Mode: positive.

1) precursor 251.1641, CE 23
117.0911:21[C6H13O2+ loss of C9H10O] 135.0806:41[C9H11O+ loss of C6H12O2] 202.0897:30 251.1633:100[C15H23O3+ precursor]
-> Best ion formula, uncertain: C15H23O3+. Estimated probability 0.77. RT = 1358 s

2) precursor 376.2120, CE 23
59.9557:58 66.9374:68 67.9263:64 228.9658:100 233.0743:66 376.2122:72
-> Best ion formula, uncertain: C21H30NO5+. This ion alone may not settle the call. Much of the strong signal is not assigned to this ion. RT = 1359 s

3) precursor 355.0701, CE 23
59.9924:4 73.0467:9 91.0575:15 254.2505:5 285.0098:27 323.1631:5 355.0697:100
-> Likely siloxane background ion. Estimated probability 0.95. RT = 1359 s

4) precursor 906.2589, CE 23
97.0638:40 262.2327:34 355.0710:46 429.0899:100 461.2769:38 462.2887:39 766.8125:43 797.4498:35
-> Likely siloxane background ion. This scan alone may not settle the call. Estimated probability 0.93. RT = 1365 s

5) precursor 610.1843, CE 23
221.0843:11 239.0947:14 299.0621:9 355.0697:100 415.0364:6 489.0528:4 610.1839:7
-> Likely siloxane background ion. Estimated probability 0.95. RT = 1366 s

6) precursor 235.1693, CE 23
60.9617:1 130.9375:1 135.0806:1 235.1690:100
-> Best ion formula, uncertain: C15H23O2+. This scan alone may not settle the call. RT = 1366 s

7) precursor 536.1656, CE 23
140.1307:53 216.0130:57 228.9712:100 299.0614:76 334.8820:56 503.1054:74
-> Likely siloxane background ion. This scan alone may not settle the call. Estimated probability 0.93. RT = 1367 s

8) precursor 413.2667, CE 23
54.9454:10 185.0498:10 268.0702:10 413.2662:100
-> Best ion formula, uncertain: C24H38NaO4+. This scan alone may not settle the call. RT = 1368 s

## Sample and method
Source: Homo sapiens
Mass spectrometer: Thermo Orbitrap Exploris 240
Time: 72 hours post infection
Strain: HFF-hTERT fibroblasts
Material: cultured fibroblast cells
Treatment: HCMV infection (TB40/E-GFP)
Dataset: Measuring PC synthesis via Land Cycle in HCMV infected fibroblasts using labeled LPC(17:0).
